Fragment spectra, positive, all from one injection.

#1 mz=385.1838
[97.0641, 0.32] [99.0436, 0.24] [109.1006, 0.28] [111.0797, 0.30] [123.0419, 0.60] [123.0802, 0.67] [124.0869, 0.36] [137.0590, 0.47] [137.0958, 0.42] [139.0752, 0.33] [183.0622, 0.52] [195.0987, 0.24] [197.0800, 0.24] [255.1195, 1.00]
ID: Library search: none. Tentative formulas, best first: C17H30NaO8+ 0.10. Small ions: 109.1006 C8H13+. RT 10.6 min.

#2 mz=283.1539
[93.0699, 0.22](C7H9+) [97.0640, 0.31](C6H9O+) [107.0853, 0.21](C8H11+) [109.0653, 0.24](C7H9O+) [109.1019, 0.34](C8H13+) [113.0594, 0.26](C6H9O2+) [119.0864, 0.37](C9H11+) [121.1016, 0.26] [123.0803, 1.00] [137.0960, 0.43] [151.0758, 0.23](C9H11O2+) [159.1166, 0.29](C12H15+) [165.0900, 0.21](C10H13O2+) [177.1277, 0.29](C12H17O+)
ID: Likely artemisinin, CC1CCC2C(C)C(=O)OC3OC4(C)CCC1C32OO4 (C15H22O5, [M+H]+). RT 11.1 min.
Structure candidates for C15H22O5 [M+H]+, most likely first: artemisinin, CC1CCC2C(C)C(=O)OC3OC4(C)CCC1C32OO4, p=0.72; CC1CCC2CC(=O)OC3(C)OC4(C)CCC1C23OO4, p=0.05; CC1CCC23OOC(C)(O2)C2OC3(C1)C(C)C(=O)C2C, p=0.04; CC1COC2OC3(C)CCC4C(C)C(=O)CC1C24OO3, p=0.03; other, p=0.16

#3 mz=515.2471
[97.0648, 0.27](C6H9O+) [123.0419, 1.00] [123.0802, 0.76] [124.0868, 0.28](C6H10N3+) [137.0573, 0.35] [139.0751, 0.31](C8H11O2+) [179.1048, 0.29](C7H11N6+) [181.0836, 0.51] [183.0629, 0.27] [195.1003, 0.31] [197.0785, 0.71] [209.0767, 0.39] [255.1207, 0.52] [267.1203, 0.37]
ID: Ion formula probably C21H35N6O9+. This spectrum alone may not be enough to confirm it. RT 10.3 min.

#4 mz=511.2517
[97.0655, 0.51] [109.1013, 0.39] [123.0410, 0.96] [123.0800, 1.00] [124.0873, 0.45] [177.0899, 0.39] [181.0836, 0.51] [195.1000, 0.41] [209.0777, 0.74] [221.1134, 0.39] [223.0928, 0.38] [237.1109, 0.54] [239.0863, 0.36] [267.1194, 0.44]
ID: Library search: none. Tentative formulas, best first: C24H40NaO10+ 0.16. Small ions: 109.1013 C8H13+, 97.0655 C6H9O+. RT 10.3 min.

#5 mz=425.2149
[97.0648, 0.38](C6H9O+) [121.0998, 0.48] [123.0414, 0.96] [123.0799, 1.00] [124.0871, 0.70] [137.0577, 0.37] [139.0757, 0.34](C8H11O2+) [179.1049, 0.76](C9H16NaO2+) [181.0836, 0.68] [195.0978, 0.40] [223.0954, 0.38] [237.1105, 0.52] [295.1510, 0.66](C14H24NaO5+) [425.2122, 0.37](C20H34NaO8+ (precursor))
ID: Ion formula probably C20H34NaO8+. This spectrum alone may not be enough to confirm it. RT 10.5 min.

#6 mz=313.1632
[95.0848, 0.25](C7H11+) [97.0650, 0.34](C6H9O+) [107.0852, 0.32](C8H11+) [109.0647, 0.33](C7H9O+) [109.1008, 0.30](C8H13+) [111.0809, 0.25](C7H11O+) [121.1011, 0.40] [123.0415, 0.25] [123.0801, 1.00] [135.0801, 0.25](C9H11O+) [137.0968, 0.30] [159.1150, 0.31] [181.0838, 0.37] [183.0634, 0.31]
ID: Ion formula probably C16H25O6+. This spectrum alone may not be enough to confirm it. RT 11.0 min.

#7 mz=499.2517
[97.0649, 0.38](C6H9O+) [99.0441, 0.29](C5H7O2+) [121.0140, 0.35](C3H5O5+) [123.0413, 1.00] [123.0808, 0.63] [137.0577, 0.41] [137.0964, 0.30] [153.0048, 0.28] [181.0844, 0.49] [197.0777, 0.30] [237.1089, 0.49] [253.1045, 0.30](C11H18NaO5+) [255.1215, 0.53] [295.1492, 0.41](C14H24NaO5+)
ID: Ion formula probably C23H40NaO10+. RT 10.4 min.

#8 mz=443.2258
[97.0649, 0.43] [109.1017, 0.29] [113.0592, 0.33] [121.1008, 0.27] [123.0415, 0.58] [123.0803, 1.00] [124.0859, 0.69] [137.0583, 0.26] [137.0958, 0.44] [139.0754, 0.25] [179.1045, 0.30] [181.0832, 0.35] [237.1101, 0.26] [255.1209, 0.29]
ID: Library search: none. No confident formula. Small ions: 109.1017 C8H13+. RT 10.8 min.

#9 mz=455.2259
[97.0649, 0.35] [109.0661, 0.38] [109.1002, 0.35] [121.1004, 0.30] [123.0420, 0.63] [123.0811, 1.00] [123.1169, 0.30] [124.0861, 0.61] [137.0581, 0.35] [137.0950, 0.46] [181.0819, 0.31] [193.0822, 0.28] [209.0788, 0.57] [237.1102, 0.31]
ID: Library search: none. No confident formula. Small ions: 123.1169 C9H15+. RT 10.8 min.

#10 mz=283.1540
[97.0648, 0.21](C6H9O+) [107.0851, 0.22](C8H11+) [109.0655, 0.27](C7H9O+) [109.1012, 0.49](C8H13+) [119.0861, 0.32](C9H11+) [121.1000, 0.15] [123.0805, 1.00] [125.0608, 0.17] [133.1006, 0.19](C10H13+) [137.0959, 0.37] [139.0760, 0.20](C8H11O2+) [153.0913, 0.16](C9H13O2+) [159.1165, 0.24](C12H15+) [165.0912, 0.19](C10H13O2+)
ID: Likely artemisinin, CC1CCC2C(C)C(=O)OC3OC4(C)CCC1C32OO4 (C15H22O5, [M+H]+). RT 10.5 min.
Structure candidates for C15H22O5 [M+H]+, most likely first: artemisinin, CC1CCC2C(C)C(=O)OC3OC4(C)CCC1C32OO4, p=0.70; CC1CCC2CC(=O)OC3(C)OC4(C)CCC1C23OO4, p=0.05; CC1CCC23OOC(C)(O2)C2OC3(C1)C(C)C(=O)C2C, p=0.04; CC1COC2OC3(C)CCC4C(C)C(=O)CC1C24OO3, p=0.03; other, p=0.18

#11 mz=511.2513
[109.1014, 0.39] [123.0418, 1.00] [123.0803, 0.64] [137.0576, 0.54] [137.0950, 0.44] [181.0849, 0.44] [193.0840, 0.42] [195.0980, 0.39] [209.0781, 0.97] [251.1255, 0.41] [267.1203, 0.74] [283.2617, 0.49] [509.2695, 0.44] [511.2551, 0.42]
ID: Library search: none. No confident formula. Small ions: 109.1014 C8H13+. RT 10.2 min.

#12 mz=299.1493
[95.0846, 0.18](C7H11+) [97.0654, 0.28](C6H9O+) [107.0851, 0.20](C8H11+) [109.0652, 0.35](C7H9O+) [109.1011, 0.26](C8H13+) [111.0443, 0.22](C6H7O2+) [112.0511, 0.17] [113.0599, 0.26](C6H9O2+) [119.0846, 0.17](C9H11+) [121.1014, 0.33] [123.0804, 1.00] [137.0966, 0.40] [163.1123, 0.20](C11H15O+) [193.1227, 0.19](C12H17O2+)
ID: Ion formula probably C15H23O6+. RT 10.8 min.

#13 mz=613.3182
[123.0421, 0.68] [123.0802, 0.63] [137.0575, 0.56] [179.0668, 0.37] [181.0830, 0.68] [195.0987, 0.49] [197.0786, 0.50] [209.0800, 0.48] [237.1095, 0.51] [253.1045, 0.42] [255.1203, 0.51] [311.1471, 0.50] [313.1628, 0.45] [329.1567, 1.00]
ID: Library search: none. No confident formula. RT 10.3 min.

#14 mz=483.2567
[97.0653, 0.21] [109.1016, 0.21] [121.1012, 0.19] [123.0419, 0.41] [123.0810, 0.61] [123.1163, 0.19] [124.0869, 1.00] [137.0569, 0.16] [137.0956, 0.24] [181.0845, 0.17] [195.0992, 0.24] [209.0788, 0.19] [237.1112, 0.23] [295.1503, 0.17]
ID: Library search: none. Tentative formulas, best first: C23H40NaO9+ 0.15. Small ions: 123.1163 C9H15+, 109.1016 C8H13+, 97.0653 C6H9O+. RT 10.8 min.

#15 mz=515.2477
[97.0645, 0.62](C6H9O+) [109.1016, 0.33](C8H13+) [111.0801, 0.33](C7H11O+) [123.0416, 1.00] [123.0808, 0.77] [137.0578, 0.60] [139.0753, 0.39](C8H11O2+) [181.0833, 0.79] [195.0996, 0.37] [197.0794, 0.53] [209.0773, 0.31] [237.1090, 0.47] [255.1215, 0.55] [267.1189, 0.38]
ID: Ion formula probably C21H35N6O9+. This spectrum alone may not be enough to confirm it. RT 10.5 min.

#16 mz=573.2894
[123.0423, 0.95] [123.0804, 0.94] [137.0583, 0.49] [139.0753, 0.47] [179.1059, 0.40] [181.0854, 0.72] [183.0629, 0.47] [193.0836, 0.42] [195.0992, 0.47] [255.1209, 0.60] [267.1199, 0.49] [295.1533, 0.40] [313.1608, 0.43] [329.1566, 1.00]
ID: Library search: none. Tentative formulas, best first: C26H46NaO12+ 0.11. RT 10.7 min.

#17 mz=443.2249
[95.0858, 0.33](C7H11+) [123.0416, 0.69] [123.0808, 1.00] [137.0563, 0.27] [137.0950, 0.46] [139.0747, 0.30](C8H11O2+) [177.0877, 0.31] [181.0832, 0.54] [183.0633, 0.34] [195.0999, 0.45] [197.0786, 0.59] [237.1100, 0.43] [255.1212, 0.67] [443.2271, 0.36](C20H36NaO9+ (precursor))
ID: Ion formula probably C20H36NaO9+. This scan alone may not settle the call. RT 10.2 min.

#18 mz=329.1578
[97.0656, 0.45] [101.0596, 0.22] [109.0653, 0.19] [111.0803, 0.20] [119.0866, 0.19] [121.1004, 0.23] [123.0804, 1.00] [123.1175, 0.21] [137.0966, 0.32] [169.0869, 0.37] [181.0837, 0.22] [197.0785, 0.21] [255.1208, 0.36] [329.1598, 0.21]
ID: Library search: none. No confident formula. Small ions: 123.1175 C9H15+, 119.0866 C9H11+, 109.0653 C7H9O+, 97.0656 C6H9O+. RT 11.0 min.

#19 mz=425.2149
[95.0858, 0.17](C7H11+) [97.0648, 0.21](C6H9O+) [109.1018, 0.24](C8H13+) [121.1011, 0.15] [123.0415, 0.29] [123.0809, 0.62] [124.0865, 1.00] [137.0964, 0.26] [139.0761, 0.17](C8H11O2+) [181.0825, 0.26] [209.0766, 0.16] [237.1111, 0.27] [295.1540, 0.25](C16H23O5+) [425.2151, 0.19](C20H34NaO8+ (precursor))
ID: Ion formula probably C20H34NaO8+. This spectrum alone may not be enough to confirm it. RT 11.0 min.

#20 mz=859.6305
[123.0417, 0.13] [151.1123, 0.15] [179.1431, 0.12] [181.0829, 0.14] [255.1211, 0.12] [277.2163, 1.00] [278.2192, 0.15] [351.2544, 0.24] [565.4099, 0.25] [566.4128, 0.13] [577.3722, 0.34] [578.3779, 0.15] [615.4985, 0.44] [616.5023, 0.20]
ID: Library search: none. No confident formula. Small ions: 151.1123 C10H15O+. RT 10.3 min.

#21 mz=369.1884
[95.0863, 0.30](C7H11+) [97.0652, 0.46](C6H9O+) [109.1013, 0.45](C8H13+) [121.1011, 0.49] [123.0414, 0.38] [123.0805, 1.00] [124.0867, 0.44] [179.1049, 0.26] [181.0842, 0.27] [183.0635, 0.36] [209.0778, 0.31] [237.1108, 0.55] [255.1213, 0.31] [369.1885, 0.28](C19H29O7+ (precursor))
ID: Ion formula probably C19H29O7+. This spectrum alone may not be enough to confirm it. RT 10.7 min.

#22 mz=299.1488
[97.0648, 0.54](C6H9O+) [107.0865, 0.41](C8H11+) [109.0653, 0.46](C7H9O+) [109.1022, 0.71](C8H13+) [111.0437, 0.49](C6H7O2+) [111.0812, 0.28](C7H11O+) [121.1003, 0.34] [123.0802, 1.00] [123.1171, 0.31](C9H15+) [135.0792, 0.28](C9H11O+) [137.0965, 0.55] [149.0959, 0.34](C10H13O+) [153.0912, 0.30](C9H13O2+) [193.1220, 0.46](C12H17O2+)
ID: Ion formula probably C15H23O6+. RT 10.7 min.

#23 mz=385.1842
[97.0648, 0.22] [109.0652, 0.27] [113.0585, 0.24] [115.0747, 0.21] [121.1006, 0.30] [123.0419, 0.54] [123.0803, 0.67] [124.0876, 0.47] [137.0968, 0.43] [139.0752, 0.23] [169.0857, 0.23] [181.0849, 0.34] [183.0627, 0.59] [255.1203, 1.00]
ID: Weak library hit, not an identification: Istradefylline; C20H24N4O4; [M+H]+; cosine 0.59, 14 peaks. No confident formula. Small ions: 109.0652 C7H9O+. RT 11.1 min.

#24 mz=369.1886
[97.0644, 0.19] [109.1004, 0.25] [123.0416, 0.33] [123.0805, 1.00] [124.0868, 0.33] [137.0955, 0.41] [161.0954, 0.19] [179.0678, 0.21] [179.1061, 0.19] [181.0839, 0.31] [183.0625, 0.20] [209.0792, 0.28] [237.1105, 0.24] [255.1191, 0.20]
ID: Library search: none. Tentative formulas, best first: C17H30NaO7+ 0.16. RT 10.7 min.

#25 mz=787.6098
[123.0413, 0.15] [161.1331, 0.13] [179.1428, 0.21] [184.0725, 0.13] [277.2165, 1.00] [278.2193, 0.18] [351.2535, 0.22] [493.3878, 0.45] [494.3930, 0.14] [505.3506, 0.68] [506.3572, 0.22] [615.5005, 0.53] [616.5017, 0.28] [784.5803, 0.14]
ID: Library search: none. No confident formula. Small ions: 161.1331 C12H17+. RT 10.5 min.

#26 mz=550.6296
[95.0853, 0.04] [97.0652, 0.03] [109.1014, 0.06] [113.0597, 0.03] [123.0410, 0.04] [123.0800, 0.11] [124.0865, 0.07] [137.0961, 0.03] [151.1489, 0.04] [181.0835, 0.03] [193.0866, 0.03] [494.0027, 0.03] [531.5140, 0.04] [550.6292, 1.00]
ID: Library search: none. No confident formula. Small ions: 151.1489 C11H19+, 109.1014 C8H13+, 97.0652 C6H9O+, 95.0853 C7H11+. RT 11.1 min.

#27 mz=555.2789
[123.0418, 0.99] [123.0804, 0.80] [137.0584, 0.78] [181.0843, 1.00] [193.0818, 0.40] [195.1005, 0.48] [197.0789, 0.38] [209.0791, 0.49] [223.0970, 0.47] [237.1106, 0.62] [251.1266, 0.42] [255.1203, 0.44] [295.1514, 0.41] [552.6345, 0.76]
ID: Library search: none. No confident formula. RT 10.4 min.

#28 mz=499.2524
[97.0655, 0.42](C6H9O+) [109.1005, 0.34](C8H13+) [123.0418, 0.60] [123.0807, 1.00] [124.0870, 0.80] [139.0752, 0.49](C8H11O2+) [179.1048, 0.37](C9H16NaO2+) [181.0822, 0.46] [193.0837, 0.31] [195.0996, 0.37] [197.0785, 0.37] [209.0800, 0.31] [235.1331, 0.33] [255.1205, 0.59]
ID: Ion formula probably C23H40NaO10+. RT 10.9 min.

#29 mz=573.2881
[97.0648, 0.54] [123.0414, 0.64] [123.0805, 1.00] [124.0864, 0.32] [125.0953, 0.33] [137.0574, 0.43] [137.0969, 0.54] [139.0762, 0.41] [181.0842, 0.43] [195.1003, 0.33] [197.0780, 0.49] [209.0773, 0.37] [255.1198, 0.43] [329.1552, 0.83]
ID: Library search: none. Tentative formulas, best first: C26H46NaO12+ 0.14. Small ions: 139.0762 C8H11O2+. RT 10.8 min.

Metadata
Mass spectrometer: maXis
Method: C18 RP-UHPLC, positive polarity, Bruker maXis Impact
Run type: blank
Dataset: CIAO C18-LC-MS/MS Positive Polarity
MassIVE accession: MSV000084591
